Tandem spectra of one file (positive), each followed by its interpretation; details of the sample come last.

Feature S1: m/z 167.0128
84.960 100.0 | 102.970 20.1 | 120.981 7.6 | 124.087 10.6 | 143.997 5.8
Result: Likely inorganic or metal-containing ion. RT 2.8 min.

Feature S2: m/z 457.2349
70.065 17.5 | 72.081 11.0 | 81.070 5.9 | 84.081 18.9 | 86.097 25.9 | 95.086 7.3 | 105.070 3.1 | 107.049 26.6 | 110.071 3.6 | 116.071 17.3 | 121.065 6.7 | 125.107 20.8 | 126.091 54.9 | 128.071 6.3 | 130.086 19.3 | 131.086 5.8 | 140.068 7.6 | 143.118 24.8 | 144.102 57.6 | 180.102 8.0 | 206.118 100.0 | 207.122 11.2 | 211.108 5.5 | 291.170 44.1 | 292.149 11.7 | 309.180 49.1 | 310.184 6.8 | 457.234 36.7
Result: Best ion formula, uncertain: C25H33N2O6+. RT 2.8 min.
Fragment ions: m/z 70.065 C4H8N+; m/z 72.081 C4H10N+; m/z 81.070 C6H9+; m/z 84.081 C5H10N+; m/z 86.097 C5H12N+; m/z 95.086 C7H11+; m/z 107.049 C7H7O+; m/z 116.071 C5H10NO2+; m/z 121.065 C8H9O+; m/z 125.107 C7H13N2+; m/z 126.091 C7H12NO+; m/z 128.071 C6H10NO2+; m/z 130.086 C6H12NO2+; m/z 131.086 C10H11+; m/z 143.118 C7H15N2O+; m/z 144.102 C7H14NO2+; m/z 180.102 C10H14NO2+; m/z 206.118 C12H16NO2+; m/z 211.108 C10H15N2O3+; m/z 291.170 C16H23N2O3+ (C9H10O3 lost); m/z 309.180 C16H25N2O4+ (C9H8O2 lost); m/z 457.234 C25H33N2O6+ (precursor)
Candidates for C25H32N2O6 [M+H]+, with the chance of each: O=C(O)CCCN(CCCNC(=O)CCc1ccc(O)cc1)C(=O)CCc1ccc(O)cc1 (in silico), p=0.12; not listed, p=0.88

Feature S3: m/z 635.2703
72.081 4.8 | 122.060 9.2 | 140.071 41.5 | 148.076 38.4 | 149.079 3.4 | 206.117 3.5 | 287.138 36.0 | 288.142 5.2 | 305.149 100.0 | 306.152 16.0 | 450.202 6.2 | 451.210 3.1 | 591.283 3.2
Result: C33H39N4O9+; most likely C33H38N4O9 as [M+H]+. No structure assigned. A better scan would help confirm this. RT 2.8 min.
Fragment ions: m/z 72.081 C4H10N+; m/z 122.060 C7H8NO+; m/z 140.071 C7H10NO2+; m/z 148.076 C9H10NO+; m/z 287.138 C16H19N2O3+; m/z 305.149 C16H21N2O4+; m/z 450.202 C25H28N3O5+ (C8H11NO4 lost)

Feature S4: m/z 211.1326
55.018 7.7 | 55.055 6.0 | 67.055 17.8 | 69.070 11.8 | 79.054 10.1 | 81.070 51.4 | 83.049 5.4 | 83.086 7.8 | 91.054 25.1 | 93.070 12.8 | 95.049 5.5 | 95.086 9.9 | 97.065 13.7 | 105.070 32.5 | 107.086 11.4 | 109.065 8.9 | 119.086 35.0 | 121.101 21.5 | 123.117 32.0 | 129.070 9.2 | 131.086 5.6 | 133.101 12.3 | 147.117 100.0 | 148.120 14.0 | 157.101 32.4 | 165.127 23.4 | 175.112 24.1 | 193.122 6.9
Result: Tentatively the lipid FA 12:2;O2 (C12H20O4, [M+H-H2O]+). RT 2.8 min.
Fragment ions: m/z 55.018 C3H3O+ (C9H16O2 lost); m/z 55.055 C4H7+ (C8H12O3 lost); m/z 67.055 C5H7+ (C7H12O3 lost); m/z 69.070 C5H9+ (C7H10O3 lost); m/z 79.054 C6H7+ (C6H12O3 lost); m/z 81.070 C6H9+ (C6H10O3 lost); m/z 83.049 C5H7O+ (C7H12O2 lost); m/z 83.086 C6H11+ (C6H8O3 lost); m/z 91.054 C7H7+ (C5H12O3 lost); m/z 93.070 C7H9+ (C5H10O3 lost); m/z 95.049 C6H7O+ (C6H12O2 lost); m/z 95.086 C7H11+ (C5H8O3 lost); m/z 97.065 C6H9O+ (C6H10O2 lost); m/z 105.070 C8H9+ (C4H10O3 lost); m/z 107.086 C8H11+ (C4H8O3 lost); m/z 109.065 C7H9O+ (C5H10O2 lost); m/z 119.086 C9H11+ (C3H8O3 lost); m/z 123.117 C9H15+ (C3H4O3 lost); m/z 129.070 C10H9+ (C2H10O3 lost); m/z 131.086 C10H11+ (C2H8O3 lost); m/z 133.101 C10H13+ (C2H6O3 lost); m/z 147.117 C11H15+ (CH2O2 + H2O lost); m/z 157.101 C12H13+ (3 H2O lost); m/z 165.127 C11H17O+ (CH2O2 lost); m/z 175.112 C12H15O+ (2 H2O lost); m/z 193.122 C12H17O2+ (H2O lost)

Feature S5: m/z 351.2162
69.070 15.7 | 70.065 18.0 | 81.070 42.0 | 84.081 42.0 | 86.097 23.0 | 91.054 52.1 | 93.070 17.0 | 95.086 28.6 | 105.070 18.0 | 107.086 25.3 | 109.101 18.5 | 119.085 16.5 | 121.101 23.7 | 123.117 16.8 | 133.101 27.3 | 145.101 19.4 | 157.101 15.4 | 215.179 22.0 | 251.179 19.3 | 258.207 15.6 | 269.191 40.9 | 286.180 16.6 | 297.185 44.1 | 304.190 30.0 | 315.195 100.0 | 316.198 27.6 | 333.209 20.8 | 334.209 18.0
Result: Neutral losses: 2 H2O to 315.195, 3 H2O to 297.185. Fragments with one fitting formula: 157.101 C12H13+, 145.101 C11H13+, 133.101 C10H13+, 123.117 C9H15+, 119.085 C9H11+, 109.101 C8H13+, 107.086 C8H11+, 105.070 C8H9+, 95.086 C7H11+, 93.070 C7H9+, 91.054 C7H7+, 86.097 C5H12N+, 84.081 C5H10N+, 81.070 C6H9+, 70.065 C4H8N+, 69.070 C5H9+. RT 2.8 min.

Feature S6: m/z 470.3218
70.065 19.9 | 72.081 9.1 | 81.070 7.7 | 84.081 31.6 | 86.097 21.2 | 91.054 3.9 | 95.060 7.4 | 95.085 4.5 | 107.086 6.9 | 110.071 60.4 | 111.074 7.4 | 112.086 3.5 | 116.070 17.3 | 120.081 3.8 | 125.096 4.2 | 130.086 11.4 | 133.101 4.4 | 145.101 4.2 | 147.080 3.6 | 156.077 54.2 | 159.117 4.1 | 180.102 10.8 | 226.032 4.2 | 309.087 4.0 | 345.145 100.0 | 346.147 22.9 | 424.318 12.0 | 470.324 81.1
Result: Neutral losses: CH2O2 to 424.318. Fragments with one fitting formula: 116.070 C5H10NO2+, 107.086 C8H11+, 95.060 C5H7N2+, 86.097 C5H12N+, 84.081 C5H10N+, 81.070 C6H9+, 72.081 C4H10N+, 70.065 C4H8N+. RT 2.8 min.

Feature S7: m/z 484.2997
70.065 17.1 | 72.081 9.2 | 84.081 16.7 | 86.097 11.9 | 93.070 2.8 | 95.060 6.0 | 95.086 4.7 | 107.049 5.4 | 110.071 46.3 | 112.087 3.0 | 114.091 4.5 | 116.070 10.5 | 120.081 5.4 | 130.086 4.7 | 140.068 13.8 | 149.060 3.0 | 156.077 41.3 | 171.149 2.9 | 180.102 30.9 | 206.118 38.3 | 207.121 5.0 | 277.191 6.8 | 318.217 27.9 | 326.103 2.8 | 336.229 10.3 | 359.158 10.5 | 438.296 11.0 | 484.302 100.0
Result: Best ion formula, uncertain: C24H42N3O7+. A better scan would help confirm this. RT 2.8 min.
Fragment ions: m/z 70.065 C4H8N+; m/z 72.081 C4H10N+; m/z 84.081 C5H10N+; m/z 86.097 C5H12N+; m/z 93.070 C7H9+; m/z 95.060 C5H7N2+; m/z 95.086 C7H11+; m/z 107.049 C7H7O+; m/z 110.071 C5H8N3+; m/z 112.087 C5H10N3+; m/z 114.091 C6H12NO+; m/z 116.070 C5H10NO2+; m/z 120.081 C8H10N+; m/z 130.086 C6H12NO2+; m/z 149.060 C9H9O2+; m/z 156.077 C6H10N3O2+; m/z 171.149 C9H19N2O+; m/z 180.102 C10H14NO2+; m/z 206.118 C12H16NO2+; m/z 277.191 C16H25N2O2+; m/z 318.217 C18H28N3O2+ (C6H14O5 lost); m/z 336.229 C18H30N3O3+ (C6H12O4 lost); m/z 438.296 C23H40N3O5+ (CH2O2 lost); m/z 484.302 C24H42N3O7+ (precursor)

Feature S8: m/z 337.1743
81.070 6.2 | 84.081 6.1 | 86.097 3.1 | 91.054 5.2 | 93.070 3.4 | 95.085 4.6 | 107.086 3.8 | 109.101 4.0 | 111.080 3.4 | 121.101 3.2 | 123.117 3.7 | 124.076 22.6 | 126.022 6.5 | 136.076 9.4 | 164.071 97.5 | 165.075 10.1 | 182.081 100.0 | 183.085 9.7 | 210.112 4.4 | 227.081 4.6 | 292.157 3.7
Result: Best ion formula, uncertain: C17H25N2O5+. A better scan would help confirm this. RT 2.8 min.
Fragment ions: m/z 81.070 C6H9+; m/z 84.081 C5H10N+; m/z 91.054 C7H7+; m/z 95.085 C7H11+; m/z 124.076 C7H10NO+; m/z 136.076 C8H10NO+; m/z 164.071 C9H10NO2+ (C8H15NO3 lost); m/z 182.081 C9H12NO3+ (C8H13NO2 lost); m/z 210.112 C11H16NO3+ (C6H9NO2 lost)

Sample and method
Species: Mus musculus
Instrument: Q Exactive
Preparation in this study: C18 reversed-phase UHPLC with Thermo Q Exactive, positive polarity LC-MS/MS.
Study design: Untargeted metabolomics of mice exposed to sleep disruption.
Strain: C57BL/6N
Method: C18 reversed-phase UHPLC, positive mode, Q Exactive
Treatment: sleep disruption (group not specified)
Title: ONR MouseStudy
